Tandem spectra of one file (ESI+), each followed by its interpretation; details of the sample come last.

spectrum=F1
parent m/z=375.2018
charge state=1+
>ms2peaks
86.0970/16 (C5H12N+) | 107.0497/88 (C7H7O+) | 110.0717/59 (C5H8N3+) | 156.0771/100 (C6H10N3O2+) | 214.1075/14 (C10H16NO4+) | 251.1516/9 (C12H19N4O2+) | 262.1191/16 (C13H16N3O3+) | 269.1615/23 (C12H21N4O3+) | 286.1187/9 | 375.2049/66 (C19H27N4O4+ precursor)
$$$$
Best ion formula, uncertain: C19H27N4O4+. Confidence 0.53. tR 2.2 min.

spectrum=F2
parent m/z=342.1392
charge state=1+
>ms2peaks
70.0659/35 | 72.0816/19 | 85.0291/100 (C4H5O2+) | 107.0496/28 (C7H7O+) | 127.0394/51 (C6H7O3+) | 145.0498/43 (C6H9O4+) | 150.0914/23 (C9H12NO+) | 163.0604/100 (C6H11O5+) | 236.1016/20 | 295.1649/20
$$$$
Composition C12H24NO10+; not identified further. This scan alone may not settle the call. Confidence 0.92. tR 2.2 min.

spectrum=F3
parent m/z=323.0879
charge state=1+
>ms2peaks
70.0659/21 (C4H8N+) | 107.0496/24 (C7H7O+) | 130.0655/23 (C9H8N+) | 146.0602/20 (C9H8NO+) | 150.0779/18 | 154.0863/26 (C8H12NO2+) | 158.0603/100 (C10H8NO+) | 173.0713/42 (C10H9N2O+) | 259.0716/15 (C13H11N2O4+ loss of CH2O2 + H2O) | 305.0768/16
$$$$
Best ion formula, uncertain: C14H15N2O7+. Confidence 0.65. tR 2.2 min.

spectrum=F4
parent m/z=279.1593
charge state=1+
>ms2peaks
57.0708/11 (C4H9+) | 74.0608/8 | 107.0495/7 (C7H7O+) | 116.0711/9 | 142.1230/7 | 149.0237/100 (C8H5O3+) | 150.0271/12 | 189.1025/6 | 244.1549/10 | 262.1650/20
$$$$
C16H23O4+; most likely C16H22O4 as [M+H]+. No structure assigned. Confidence 0.86. tR 2.2 min.
Chance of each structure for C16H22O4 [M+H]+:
Dibutyl phthalate, CCCCOC(=O)c1ccccc1C(=O)OCCCC 0.25
Octyl hydrogen phthalate, CCCCCCCCOC(=O)c1ccccc1C(=O)O 0.07
Diisobutyl phthalate, CC(C)COC(=O)c1ccccc1C(=O)OCC(C)C 0.06
something else 0.62

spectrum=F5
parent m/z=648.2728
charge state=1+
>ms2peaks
126.0554/17 (C6H8NO2+) | 128.0710/93 (C6H10NO2+) | 138.0553/88 (C7H8NO2+) | 144.0658/20 (C6H10NO3+) | 168.0657/18 (C8H10NO3+) | 173.0925/26 (C7H13N2O3+) | 191.1030/45 (C7H15N2O4+) | 320.1456/31 | 463.2045/17 | 648.2737/100 (C26H42N5O14+ precursor)
$$$$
C26H42N5O14+; most likely C26H41N5O14 as [M+H]+. No structure assigned. Confidence 0.78. tR 2.2 min.
Chance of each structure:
CC(=O)NC1C2OCC(O2)C(O)C1OC(C)C(=O)NC(C)C(=O)NC(CCC(=O)NC(CCCC(N)C(=O)O)C(=O)O)C(=O)O as [M+H]+ 0.21
CC(=O)NC1C(O)OC(CO)C(O)C1OC(C)C(=O)NC(C)C(=O)NC(CCC(=O)NC(CCCC(N)C(=O)O)C(=O)O)C(=O)O as [M+H-H2O]+ 0.13
something else 0.66

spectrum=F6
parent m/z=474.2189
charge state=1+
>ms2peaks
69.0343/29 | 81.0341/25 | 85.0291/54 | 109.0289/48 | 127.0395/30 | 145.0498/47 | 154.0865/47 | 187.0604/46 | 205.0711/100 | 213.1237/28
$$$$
By mass alone: 154.0865 C8H12NO2+, 127.0395 C6H7O3+, 109.0289 C6H5O2+, 85.0291 C4H5O2+, 81.0341 C5H5O+, 69.0343 C4H5O+. tR 2.2 min.

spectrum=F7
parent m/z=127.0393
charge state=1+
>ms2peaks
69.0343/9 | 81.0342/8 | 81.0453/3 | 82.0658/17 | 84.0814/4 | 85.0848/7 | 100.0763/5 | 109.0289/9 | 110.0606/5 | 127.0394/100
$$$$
Mass differences fit H2O to 109.0289, CH2O2 to 81.0342. By mass alone: 109.0289 C6H5O2+, 81.0453 C4H5N2+, 81.0342 C5H5O+, 69.0343 C4H5O+. tR 2.2 min.

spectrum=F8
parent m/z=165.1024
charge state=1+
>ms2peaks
68.0502/3 | 80.0502/7 (C5H6N+ loss of C4H7NO) | 96.0450/3 | 103.0548/5 (C8H7+ loss of CH6N2O) | 107.0497/7 (C7H7O+ loss of C2H6N2) | 120.0449/8 (C7H6NO+ loss of C2H7N) | 120.0812/100 (C8H10N+ phenylalanine immonium) | 124.0397/14 | 131.0495/4 | 165.1026/31 (C9H13N2O+ precursor)
$$$$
[M+H]+ of C9H12N2O, probably NC(=O)C(N)Cc1ccccc1. Confidence 0.71. tR 2.2 min.
Chance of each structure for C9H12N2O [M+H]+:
NC(=O)C(N)Cc1ccccc1 0.71
something else 0.29

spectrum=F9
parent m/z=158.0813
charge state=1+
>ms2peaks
70.0659/100 (C4H8N+ pyrrolinium (proline/pyrrolidine immonium)) | 72.0452/11 (C3H6NO+ loss of C4H6O2) | 98.0606/13 (C5H8NO+ loss of C2H4O2) | 103.0548/17 | 112.0762/80 (C6H10NO+ loss of CH2O2) | 113.0794/10 | 116.0711/28 (C5H10NO2+ loss of C2H2O) | 131.0495/23 | 140.0707/15 (C7H10NO2+ loss of H2O) | 158.0819/29 (C7H12NO3+ precursor)
$$$$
[M+H]+ of C7H11NO3, probably N-acetylproline, CC(=O)N1CCCC1C(=O)O. Confidence 0.77. tR 2.2 min.
Chance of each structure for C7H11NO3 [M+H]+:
N-acetylproline, CC(=O)N1CCCC1C(=O)O 0.77
something else 0.23

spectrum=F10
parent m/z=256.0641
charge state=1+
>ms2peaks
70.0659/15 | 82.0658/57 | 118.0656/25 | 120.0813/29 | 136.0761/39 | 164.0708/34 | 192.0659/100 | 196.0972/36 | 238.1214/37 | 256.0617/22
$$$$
Formula candidates: C11H14NO4S+ 0.75. The first would be C11H13NO4S as [M+H]+. Under C11H14NO4S+: assigned ions: 196.0972 C10H14NO3+, 192.0659 C10H10NO3+, 164.0708 C9H10NO2+, 136.0761 C8H10NO+, 120.0813 C8H10N+, 118.0656 C8H8N+, 82.0658 C5H8N+, 70.0659 C4H8N+. tR 2.2 min.

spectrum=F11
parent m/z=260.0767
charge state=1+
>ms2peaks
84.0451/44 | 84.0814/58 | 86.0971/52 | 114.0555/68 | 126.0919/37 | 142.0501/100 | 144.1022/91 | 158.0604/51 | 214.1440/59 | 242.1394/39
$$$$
Mass differences fit C6H8O6 to 84.0451. Formula candidates: C10H14NO7+ 0.82. The first would be C10H13NO7 as [M+H]+. Under C10H14NO7+: assigned ions: 144.1022 C7H14NO2+, 142.0501 C6H8NO3+, 126.0919 C7H12NO+, 114.0555 C5H8NO2+, 84.0814 C5H10N+, 84.0451 C4H6NO+. tR 2.3 min.

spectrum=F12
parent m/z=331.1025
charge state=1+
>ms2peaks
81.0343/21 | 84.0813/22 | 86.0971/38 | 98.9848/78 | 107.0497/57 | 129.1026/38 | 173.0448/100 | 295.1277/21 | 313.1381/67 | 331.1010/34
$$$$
Mass differences fit HCl to 295.1277. By mass alone: 129.1026 C6H13N2O+, 107.0497 C7H7O+, 86.0971 C5H12N+, 84.0813 C5H10N+, 81.0343 C5H5O+. Possible markers: 86.0971 (leucine or isoleucine immonium), 84.0813 (lysine or pipecolate immonium). tR 2.3 min.

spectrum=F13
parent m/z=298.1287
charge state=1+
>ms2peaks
70.0659/25 (C4H8N+) | 91.0549/26 (C7H7+) | 120.0813/28 (C8H10N+) | 130.9390/29 | 137.0602/22 (C8H9O2+) | 187.0015/23 | 262.1084/26 (C14H16NO4+ loss of 2 H2O) | 280.1182/41 (C14H18NO5+ loss of H2O) | 281.1506/21 | 298.1295/100 (C14H20NO6+ precursor)
$$$$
Tentatively O=C(O)CCCC(NCCc1ccc(O)c(O)c1)C(=O)O (C14H19NO6, [M+H]+). Confidence 0.50. tR 2.3 min.
Chance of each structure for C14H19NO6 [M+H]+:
O=C(O)CCCC(NCCc1ccc(O)c(O)c1)C(=O)O 0.50
O=C(O)C(Cc1ccccc1)NCC1(O)OCC(O)C1O 0.03
something else 0.47

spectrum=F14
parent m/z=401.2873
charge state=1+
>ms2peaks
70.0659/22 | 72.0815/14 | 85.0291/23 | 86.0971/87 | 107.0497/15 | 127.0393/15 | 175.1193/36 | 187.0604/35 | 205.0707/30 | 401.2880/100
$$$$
By mass alone: 127.0393 C6H7O3+, 107.0497 C7H7O+, 86.0971 C5H12N+, 85.0291 C4H5O2+, 72.0815 C4H10N+, 70.0659 C4H8N+. Possible markers: 86.0971 (leucine or isoleucine immonium), 70.0659 (proline immonium). tR 2.3 min.

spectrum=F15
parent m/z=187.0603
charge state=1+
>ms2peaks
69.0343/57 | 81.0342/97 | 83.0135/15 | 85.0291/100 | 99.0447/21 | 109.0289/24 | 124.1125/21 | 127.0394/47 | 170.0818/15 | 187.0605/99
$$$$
Mass differences fit C2H4O2 to 127.0394. By mass alone: 127.0394 C6H7O3+, 109.0289 C6H5O2+, 99.0447 C5H7O2+, 85.0291 C4H5O2+, 83.0135 C4H3O2+, 81.0342 C5H5O+, 69.0343 C4H5O+. tR 2.3 min.

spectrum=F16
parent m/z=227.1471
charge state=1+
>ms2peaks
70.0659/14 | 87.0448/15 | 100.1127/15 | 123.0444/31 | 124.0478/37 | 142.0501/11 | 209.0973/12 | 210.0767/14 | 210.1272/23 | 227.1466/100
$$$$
By mass alone: 100.1127 C6H14N+, 70.0659 C4H8N+. Possible markers: 70.0659 (proline immonium). tR 2.3 min.

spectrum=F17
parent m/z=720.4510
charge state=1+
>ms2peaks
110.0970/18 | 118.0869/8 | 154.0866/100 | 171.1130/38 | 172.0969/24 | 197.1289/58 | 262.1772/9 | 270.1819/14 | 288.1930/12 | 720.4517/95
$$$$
By mass alone: 154.0866 C8H12NO2+, 118.0869 C5H12NO2+, 110.0970 C7H12N+. tR 2.3 min.

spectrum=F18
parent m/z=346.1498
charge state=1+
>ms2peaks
70.0660/11 | 85.0290/8 (C4H5O2+) | 107.0497/54 (C7H7O+) | 108.0529/6 | 128.0711/10 | 138.0917/23 | 166.0865/10 (C9H12NO2+) | 184.0974/100 (C9H14NO3+) | 185.1004/14 | 346.1474/23 (C15H24NO8+ precursor)
$$$$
Best ion formula, uncertain: C15H24NO8+. This scan alone may not settle the call. Confidence 0.79. tR 2.3 min.

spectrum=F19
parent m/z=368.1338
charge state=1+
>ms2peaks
70.0660/19 (C4H8N+) | 85.0290/11 (C4H5O2+) | 107.0496/33 (C7H7O+) | 154.0867/10 (C8H12NO2+) | 188.0708/41 (C11H10NO2+) | 205.0708/14 (C8H13O6+) | 206.0815/28 (C11H12NO3+) | 235.1086/11 | 351.1576/11 | 368.1335/100 (C17H22NO8+ precursor)
$$$$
Best ion formula, uncertain: C17H22NO8+. Confidence 0.80. tR 2.3 min.

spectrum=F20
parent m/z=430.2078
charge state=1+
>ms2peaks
70.0659/8 (C4H8N+) | 85.0289/4 | 103.0547/3 | 107.0497/49 (C7H7O+) | 120.0812/100 (C8H10N+) | 121.0846/12 | 145.0498/3 | 149.0597/3 | 166.0866/77 (C9H12NO2+) | 167.0909/8
$$$$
Best ion formula, uncertain: C20H32NO9+. This ion alone may not settle the call. Confidence 0.64. tR 2.3 min.

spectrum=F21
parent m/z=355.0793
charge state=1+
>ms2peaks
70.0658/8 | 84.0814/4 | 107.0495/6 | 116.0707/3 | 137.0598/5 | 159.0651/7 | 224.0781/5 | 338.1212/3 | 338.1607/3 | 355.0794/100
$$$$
By mass alone: 116.0707 C5H10NO2+, 107.0495 C7H7O+, 84.0814 C5H10N+, 70.0658 C4H8N+. Possible markers: 84.0814 (lysine or pipecolate immonium), 70.0658 (proline immonium). tR 2.3 min.

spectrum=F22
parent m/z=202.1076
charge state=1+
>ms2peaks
67.0551/23 (C5H7+) | 84.0451/24 (C4H6NO+) | 88.0400/21 (C3H6NO2+) | 95.0498/29 (C6H7O+) | 115.0395/27 (C5H7O3+ loss of C4H9NO) | 129.0551/28 (C6H9O3+ loss of C3H7NO) | 144.1022/43 (C7H14NO2+ loss of C2H2O2) | 156.1386/100 | 184.0973/81 (C9H14NO3+ loss of H2O) | 202.1087/53 (C9H16NO4+ precursor)
$$$$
C9H16NO4+; most likely C9H15NO4 as [M+H]+. No structure assigned. Confidence 0.83. tR 2.3 min.

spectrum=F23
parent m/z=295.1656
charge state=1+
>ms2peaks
70.0659/11 (C4H8N+) | 84.0815/55 (C5H10N+) | 107.0497/61 (C7H7O+) | 121.0286/9 (C7H5O2+) | 126.0918/99 (C7H12NO+) | 143.1182/10 (C7H15N2O+) | 184.0195/8 | 189.1238/100 (C8H17N2O3+) | 209.1290/11 (C11H17N2O2+ loss of C4H6O2) | 295.1658/18 (C15H23N2O4+ precursor)
$$$$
[M+H]+ of C15H22N2O4; a weak lead is CC(=O)NC(CCCCNCc1ccccc1O)C(=O)O or something close to it. Class: Carboxylic acids and derivatives. Confidence 0.54. tR 2.3 min.

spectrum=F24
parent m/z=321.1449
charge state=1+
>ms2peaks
229.1340/18 (C14H17N2O+ loss of C2H4O4) | 257.1289/20 (C15H17N2O2+ loss of CH2O2 + H2O) | 258.1336/9 | 275.1395/9 (C15H19N2O3+ loss of CH2O2) | 276.0985/9 | 285.1237/11 (C16H17N2O3+ loss of 2 H2O) | 286.1288/7 | 303.1346/51 (C16H19N2O4+ loss of H2O) | 304.1389/22 | 321.1452/100 (C16H21N2O5+ precursor)
$$$$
Best ion formula, uncertain: C16H21N2O5+. This scan alone may not settle the call. Confidence 0.81. tR 2.3 min.

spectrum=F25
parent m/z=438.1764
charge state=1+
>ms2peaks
136.0760/18 (C8H10NO+) | 164.0709/11 (C9H10NO2+) | 197.0972/7 (C14H13O+) | 214.1230/36 (C14H16NO+) | 240.1022/6 (C15H14NO2+) | 242.1180/22 (C15H16NO2+) | 258.1130/66 (C15H16NO3+) | 259.1163/11 | 420.1658/17 (C21H26NO8+ loss of H2O) | 438.1770/100 (C21H28NO9+ precursor)
$$$$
C21H28NO9+; most likely C21H27NO9 as [M+H]+. No structure assigned. Confidence 0.88. tR 2.3 min.

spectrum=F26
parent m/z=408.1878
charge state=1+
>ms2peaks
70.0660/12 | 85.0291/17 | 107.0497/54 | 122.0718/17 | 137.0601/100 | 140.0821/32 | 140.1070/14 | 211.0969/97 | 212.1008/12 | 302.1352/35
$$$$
By mass alone: 140.0821 C6H10N3O+, 122.0718 C6H8N3+, 107.0497 C7H7O+, 85.0291 C4H5O2+. Formula candidates: C18H26N5O6+ 0.20. tR 2.3 min.

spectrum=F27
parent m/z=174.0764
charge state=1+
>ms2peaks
70.0659/39 (C4H8N+) | 84.0451/57 (C4H6NO+ loss of C3H6O3) | 84.0815/43 (C5H10N+ loss of C2H2O4) | 87.0447/44 (C4H7O2+ loss of C3H5NO2) | 98.9848/50 | 112.0762/30 (C6H10NO+ loss of CH2O3) | 128.0709/25 (C6H10NO2+ loss of CH2O2) | 138.0917/22 | 156.1023/100 | 174.0771/29 (C7H12NO4+ precursor)
$$$$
Composition C7H12NO4+; not identified further. Confidence 0.99. tR 2.3 min.

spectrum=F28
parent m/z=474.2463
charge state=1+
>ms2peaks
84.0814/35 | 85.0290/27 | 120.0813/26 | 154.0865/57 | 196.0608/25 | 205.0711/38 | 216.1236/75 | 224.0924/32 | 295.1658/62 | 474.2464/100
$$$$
By mass alone: 154.0865 C8H12NO2+, 120.0813 C8H10N+, 85.0290 C4H5O2+, 84.0814 C5H10N+. Possible markers: 120.0813 (phenylalanine immonium), 84.0814 (lysine or pipecolate immonium). tR 2.3 min.

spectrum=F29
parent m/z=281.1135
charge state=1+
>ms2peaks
107.0498/32 (C7H7O+) | 121.0289/35 (C7H5O2+) | 123.0445/37 (C7H7O2+) | 148.0761/35 (C9H10NO+) | 151.0395/34 (C8H7O3+) | 160.0972/40 (C7H14NO3+) | 194.0816/48 (C10H12NO3+ loss of C3H5NO2) | 218.0818/34 (C12H12NO3+ loss of CH5NO2) | 264.1237/44 | 281.1136/100 (C13H17N2O5+ precursor)
$$$$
[M+H]+ of C13H16N2O5; a weak lead is NC(=O)CC(NC(Cc1ccccc1)C(=O)O)C(=O)O or something close to it. Confidence 0.51. tR 2.4 min.
Chance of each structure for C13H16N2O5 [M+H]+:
NC(=O)CC(NC(Cc1ccccc1)C(=O)O)C(=O)O 0.29
something else 0.71

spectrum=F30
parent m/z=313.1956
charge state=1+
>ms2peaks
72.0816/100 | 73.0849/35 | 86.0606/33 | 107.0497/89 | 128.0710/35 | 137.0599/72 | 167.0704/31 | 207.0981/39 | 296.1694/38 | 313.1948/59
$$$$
Mass differences fit NH3 to 296.1694. By mass alone: 128.0710 C6H10NO2+, 107.0497 C7H7O+, 86.0606 C4H8NO+, 72.0816 C4H10N+. Formula candidates: C16H29N2O2S+ 0.45. tR 2.4 min.

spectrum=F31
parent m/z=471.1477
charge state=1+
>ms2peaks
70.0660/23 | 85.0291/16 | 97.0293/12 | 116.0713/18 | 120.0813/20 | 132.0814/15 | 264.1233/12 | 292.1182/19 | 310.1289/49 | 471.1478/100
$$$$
By mass alone: 132.0814 C9H10N+, 120.0813 C8H10N+, 116.0713 C5H10NO2+, 97.0293 C5H5O2+, 85.0291 C4H5O2+. Possible markers: 120.0813 (phenylalanine immonium). tR 2.4 min.

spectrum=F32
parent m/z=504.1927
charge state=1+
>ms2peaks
69.0343/14 (C4H5O+) | 70.0657/9 | 85.0291/84 (C4H5O2+) | 91.0395/12 (C3H7O3+) | 97.0290/9 (C5H5O2+) | 127.0395/36 (C6H7O3+) | 145.0500/44 (C6H9O4+) | 154.0864/8 (C8H12NO2+) | 163.0605/100 (C6H11O5+) | 325.1136/29 (C12H21O10+)
$$$$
Best ion formula, uncertain: C18H34NO15+. Confidence 0.79. tR 2.4 min.

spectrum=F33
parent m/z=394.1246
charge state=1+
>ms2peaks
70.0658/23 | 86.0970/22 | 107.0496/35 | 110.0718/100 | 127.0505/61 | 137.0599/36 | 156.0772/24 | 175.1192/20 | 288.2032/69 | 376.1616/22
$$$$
By mass alone: 156.0772 C6H10N3O2+, 127.0505 C5H7N2O2+, 110.0718 C5H8N3+, 107.0496 C7H7O+, 86.0970 C5H12N+, 70.0658 C4H8N+. Possible markers: 110.0718 (histidine immonium), 86.0970 (leucine or isoleucine immonium), 70.0658 (proline immonium). tR 2.4 min.

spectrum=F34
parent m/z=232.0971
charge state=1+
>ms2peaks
107.0497/100 (C7H7O+) | 108.0449/33 (C6H6NO+) | 108.0530/9 | 126.0554/99 (C6H8NO2+) | 126.0917/6 | 127.0590/7 | 151.0758/6 (C9H11O2+ loss of C4H3NO) | 154.0864/4 | 187.0873/5 | 214.1441/4
$$$$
C13H14NO3+; most likely C13H13NO3 as [M+H]+. No structure assigned. Confidence 0.82. tR 2.4 min.

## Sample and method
Sample origin: Cyrtopodium glutiniferum
Acquired on: Q Exactive Plus
Preparation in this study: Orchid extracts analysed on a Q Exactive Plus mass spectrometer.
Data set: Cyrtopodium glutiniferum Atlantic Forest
